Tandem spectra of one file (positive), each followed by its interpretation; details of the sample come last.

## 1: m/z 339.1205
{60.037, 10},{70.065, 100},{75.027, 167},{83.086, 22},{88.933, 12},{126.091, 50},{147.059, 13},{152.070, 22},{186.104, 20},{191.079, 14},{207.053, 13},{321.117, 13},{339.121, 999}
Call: Low-mass fragments fit 126.091 C7H12NO+, 83.086 C6H11+, 70.065 C4H8N+. Retention time: 3.3 min.

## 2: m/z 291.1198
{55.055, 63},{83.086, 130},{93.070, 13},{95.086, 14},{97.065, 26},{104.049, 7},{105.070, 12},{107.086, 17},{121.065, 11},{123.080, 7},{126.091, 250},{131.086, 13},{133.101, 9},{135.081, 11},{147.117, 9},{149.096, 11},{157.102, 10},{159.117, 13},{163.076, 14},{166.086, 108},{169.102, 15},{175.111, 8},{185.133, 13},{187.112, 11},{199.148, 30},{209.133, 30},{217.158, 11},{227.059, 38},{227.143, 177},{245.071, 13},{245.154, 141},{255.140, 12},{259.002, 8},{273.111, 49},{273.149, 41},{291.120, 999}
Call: Low-mass fragments fit 159.117 C12H15+, 131.086 C10H11+, 126.091 C7H12NO+, 107.086 C8H11+, 97.065 C6H9O+, 95.086 C7H11+, 93.070 C7H9+, 83.086 C6H11+, 55.055 C4H7+. Retention time: 3.2 min.

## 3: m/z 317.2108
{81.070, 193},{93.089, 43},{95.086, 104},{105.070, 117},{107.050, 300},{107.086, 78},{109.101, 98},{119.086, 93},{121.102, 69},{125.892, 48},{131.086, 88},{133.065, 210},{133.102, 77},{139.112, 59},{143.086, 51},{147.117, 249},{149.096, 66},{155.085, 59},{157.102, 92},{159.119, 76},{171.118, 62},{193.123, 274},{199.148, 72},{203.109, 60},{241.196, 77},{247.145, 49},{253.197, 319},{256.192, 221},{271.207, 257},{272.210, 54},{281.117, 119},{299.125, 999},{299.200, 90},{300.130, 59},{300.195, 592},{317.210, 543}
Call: The ion is C20H29O3+. Retention time: 3.2 min.

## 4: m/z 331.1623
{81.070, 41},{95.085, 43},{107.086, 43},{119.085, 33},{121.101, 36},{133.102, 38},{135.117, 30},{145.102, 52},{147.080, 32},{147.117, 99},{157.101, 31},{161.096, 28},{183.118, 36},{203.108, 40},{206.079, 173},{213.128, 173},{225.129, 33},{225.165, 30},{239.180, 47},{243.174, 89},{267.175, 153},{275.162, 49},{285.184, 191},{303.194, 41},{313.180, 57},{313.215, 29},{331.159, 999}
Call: Low-mass fragments fit 157.101 C12H13+, 147.117 C11H15+, 145.102 C11H13+, 135.117 C10H15+, 133.102 C10H13+, 121.101 C9H13+, 119.085 C9H11+, 107.086 C8H11+, 95.085 C7H11+, 81.070 C6H9+. Retention time: 3.3 min.

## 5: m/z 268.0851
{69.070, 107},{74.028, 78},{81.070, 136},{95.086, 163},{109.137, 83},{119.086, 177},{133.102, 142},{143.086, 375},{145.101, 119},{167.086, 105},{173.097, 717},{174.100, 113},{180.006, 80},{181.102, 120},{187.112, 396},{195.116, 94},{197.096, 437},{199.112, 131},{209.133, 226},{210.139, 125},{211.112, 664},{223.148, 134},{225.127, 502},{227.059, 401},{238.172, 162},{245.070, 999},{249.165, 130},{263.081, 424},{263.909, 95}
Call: Reads as calcium adduct ion (CaC11H18NO4+). Confidence 0.57. Retention time: 3.3 min.

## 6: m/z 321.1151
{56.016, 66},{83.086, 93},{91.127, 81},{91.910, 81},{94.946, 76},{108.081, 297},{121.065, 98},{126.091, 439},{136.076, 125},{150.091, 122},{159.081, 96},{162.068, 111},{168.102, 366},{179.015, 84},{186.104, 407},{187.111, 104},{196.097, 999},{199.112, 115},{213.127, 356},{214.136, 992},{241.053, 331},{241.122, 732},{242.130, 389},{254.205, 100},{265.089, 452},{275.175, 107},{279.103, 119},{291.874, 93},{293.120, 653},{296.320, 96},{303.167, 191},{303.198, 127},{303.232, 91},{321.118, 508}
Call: Losses from the precursor: CO to 293.120. Low-mass fragments fit 136.076 C8H10NO+, 126.091 C7H12NO+, 121.065 C8H9O+, 108.081 C7H10N+, 83.086 C6H11+. Retention time: 3.3 min.

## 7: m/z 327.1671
{148.073, 341} "C7H11NNaO+",{184.074, 23},{202.084, 999} "C10H13NNaO2+",{203.088, 58},{327.169, 139} "C17H24N2NaO3+ (precursor)"
Call: Ion formula probably C17H24N2NaO3+. Confidence 0.69. Retention time: 3.3 min.

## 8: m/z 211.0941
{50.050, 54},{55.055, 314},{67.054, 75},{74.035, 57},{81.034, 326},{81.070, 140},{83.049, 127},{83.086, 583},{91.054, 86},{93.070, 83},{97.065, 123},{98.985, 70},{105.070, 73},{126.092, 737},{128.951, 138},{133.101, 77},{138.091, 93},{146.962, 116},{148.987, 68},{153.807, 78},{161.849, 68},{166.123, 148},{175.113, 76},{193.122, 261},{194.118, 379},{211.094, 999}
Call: Ion formula probably C9H16NaO4+. Retention time: 3.2 min.

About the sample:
Organism: Rattus norvegicus
MS platform: Q Exactive
Study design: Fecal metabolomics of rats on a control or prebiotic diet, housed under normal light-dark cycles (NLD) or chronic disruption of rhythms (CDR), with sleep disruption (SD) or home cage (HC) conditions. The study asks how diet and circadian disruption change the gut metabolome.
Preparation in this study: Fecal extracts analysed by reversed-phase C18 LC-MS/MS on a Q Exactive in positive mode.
Treatment: control diet
Setting: normal light-dark cycle
Material: feces
Study: ONR Primary - Rat - fecal
